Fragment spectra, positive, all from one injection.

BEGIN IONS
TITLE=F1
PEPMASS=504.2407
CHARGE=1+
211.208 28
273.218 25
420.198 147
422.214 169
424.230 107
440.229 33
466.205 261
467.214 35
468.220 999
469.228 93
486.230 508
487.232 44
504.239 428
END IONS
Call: Mass differences fit H2O to 486.230, 2 H2O to 468.220. Candidate ion formulas, none certain: C18H38N3O13+ (score 0.64, explains 84%); C27H38NO6S+ (score 0.26, explains 84%). The first would be C18H37N3O13 as [M+H]+. Assuming C18H38N3O13+: main product ions: 486.230 C18H36N3O12+, 468.220 C18H34N3O11+, 424.230 C17H34N3O9+, 422.214 C17H32N3O9+, 420.198 C17H30N3O9+. Retention time: 5.1 min.

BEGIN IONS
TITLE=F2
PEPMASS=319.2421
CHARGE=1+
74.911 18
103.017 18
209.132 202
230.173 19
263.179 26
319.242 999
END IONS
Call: Tentative composition C24H31+. Retention time: 4.5 min.
Annotated peaks: 319.242 C24H31+ precursor | 263.179 C20H23+ | 209.132 C16H17+

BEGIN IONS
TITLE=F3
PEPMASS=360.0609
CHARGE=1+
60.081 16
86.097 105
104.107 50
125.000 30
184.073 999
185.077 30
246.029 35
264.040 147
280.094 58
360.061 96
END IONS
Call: No annotation. Retention time: 0.3 min.

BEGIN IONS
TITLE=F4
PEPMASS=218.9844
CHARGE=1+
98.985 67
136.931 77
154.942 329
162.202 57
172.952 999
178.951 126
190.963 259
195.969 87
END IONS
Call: Likely inorganic or metal-containing ion. Retention time: 0.4 min.

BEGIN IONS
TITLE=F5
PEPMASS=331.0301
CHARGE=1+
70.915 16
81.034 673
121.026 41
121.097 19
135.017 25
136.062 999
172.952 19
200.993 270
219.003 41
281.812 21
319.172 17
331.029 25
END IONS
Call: The ion is C9H13N2NaO8P+. Retention time: 0.3 min.

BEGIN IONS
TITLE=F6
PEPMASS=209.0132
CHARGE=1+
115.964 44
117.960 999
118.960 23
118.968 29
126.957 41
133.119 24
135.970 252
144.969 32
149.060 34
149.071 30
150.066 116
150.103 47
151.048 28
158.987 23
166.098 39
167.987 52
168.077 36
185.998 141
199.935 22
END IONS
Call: Likely inorganic or metal-containing ion. Retention time: 9.2 min.

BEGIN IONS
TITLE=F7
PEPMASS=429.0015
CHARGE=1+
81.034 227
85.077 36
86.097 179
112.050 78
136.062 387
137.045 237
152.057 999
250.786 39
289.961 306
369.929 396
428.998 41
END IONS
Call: Mass differences fit C3H9N to 369.929. Retention time: 0.3 min.

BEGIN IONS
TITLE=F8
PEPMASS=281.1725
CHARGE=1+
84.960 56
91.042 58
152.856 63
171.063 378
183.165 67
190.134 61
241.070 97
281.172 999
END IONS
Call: Likely formula C14H26O4 ([M+Na]+, ion C14H26NaO4+). Retention time: 4.7 min.
Annotated peaks: 281.172 C14H26NaO4+ precursor | 171.063 C6H12NaO4+

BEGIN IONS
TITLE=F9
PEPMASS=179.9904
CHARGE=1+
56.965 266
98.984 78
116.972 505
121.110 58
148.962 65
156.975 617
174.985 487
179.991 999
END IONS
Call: Likely inorganic or metal-containing ion. This scan alone may not settle the call. Retention time: 0.3 min.

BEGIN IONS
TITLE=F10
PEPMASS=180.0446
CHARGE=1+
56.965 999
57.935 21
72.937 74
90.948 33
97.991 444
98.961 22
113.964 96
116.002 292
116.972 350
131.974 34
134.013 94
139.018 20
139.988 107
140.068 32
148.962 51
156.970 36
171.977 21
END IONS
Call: Reads as calcium adduct ion (CaC6H10N3O+). Retention time: 6.9 min.

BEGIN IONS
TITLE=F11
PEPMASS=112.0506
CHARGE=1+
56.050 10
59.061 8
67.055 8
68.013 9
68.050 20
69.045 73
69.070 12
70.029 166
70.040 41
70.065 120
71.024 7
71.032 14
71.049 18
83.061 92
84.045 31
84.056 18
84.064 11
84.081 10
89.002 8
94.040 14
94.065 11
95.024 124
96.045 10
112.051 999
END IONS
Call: Likely formula C4H5N3O ([M+H]+, ion C4H6N3O+). Retention time: 11.7 min.
Annotated peaks: 112.051 C4H6N3O+ precursor | 95.024 C4H3N2O+ | 94.040 C4H4N3+ | 84.056 C3H6N3+ | 71.024 C2H3N2O+ | 70.029 C3H4NO+ | 69.045 C3H5N2+ | 68.013 C3H2NO+ | 56.050 C3H6N+

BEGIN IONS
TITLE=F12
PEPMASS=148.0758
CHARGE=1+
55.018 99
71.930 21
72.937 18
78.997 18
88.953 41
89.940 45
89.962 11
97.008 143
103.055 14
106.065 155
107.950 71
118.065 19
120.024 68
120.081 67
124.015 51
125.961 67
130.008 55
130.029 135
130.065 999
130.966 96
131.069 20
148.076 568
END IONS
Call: Tentative composition C9H10NO+. This spectrum alone may not be enough to confirm it. Retention time: 2.4 min.
Annotated peaks: 148.076 C9H10NO+ precursor | 130.065 C9H8N+ | 120.081 C8H10N+ | 106.065 C7H8N+ | 55.018 C3H3O+

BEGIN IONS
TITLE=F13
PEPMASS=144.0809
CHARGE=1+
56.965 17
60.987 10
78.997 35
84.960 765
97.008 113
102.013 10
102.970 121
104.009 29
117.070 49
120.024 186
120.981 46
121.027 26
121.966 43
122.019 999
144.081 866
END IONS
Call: Tentative composition C10H10N+. This spectrum alone may not be enough to confirm it. Much of the strong signal is not assigned to this ion. Retention time: 1.3 min.

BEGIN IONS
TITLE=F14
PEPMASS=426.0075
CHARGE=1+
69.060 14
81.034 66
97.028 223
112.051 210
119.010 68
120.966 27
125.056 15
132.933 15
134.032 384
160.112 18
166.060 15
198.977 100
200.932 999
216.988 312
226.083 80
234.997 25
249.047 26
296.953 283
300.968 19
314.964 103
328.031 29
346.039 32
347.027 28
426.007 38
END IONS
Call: The ion is C9H15N3NaO11P2+. Likely class: Pyrimidine nucleotides. Retention time: 0.3 min.
Annotated peaks: 426.007 C9H15N3NaO11P2+ precursor | 226.083 C9H12N3O4+ | 216.988 C5H7NaO6P+ | 198.977 C5H5NaO5P+ | 134.032 C4H5N3NaO+ | 119.010 C5H4NaO2+ | 112.051 C4H6N3O+ | 97.028 C5H5O2+ | 81.034 C5H5O+

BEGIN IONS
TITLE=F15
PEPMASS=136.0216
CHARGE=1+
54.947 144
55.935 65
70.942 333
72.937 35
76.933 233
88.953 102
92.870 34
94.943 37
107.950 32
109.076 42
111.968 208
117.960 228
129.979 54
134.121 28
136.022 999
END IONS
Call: Likely inorganic or metal-containing ion. Retention time: 12.2 min.

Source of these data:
Acquired on: Q Exactive
Method: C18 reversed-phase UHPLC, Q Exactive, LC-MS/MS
Run type: standard
Material: Sigma chemical standard mixture
Title: ONR - Primary - Standards
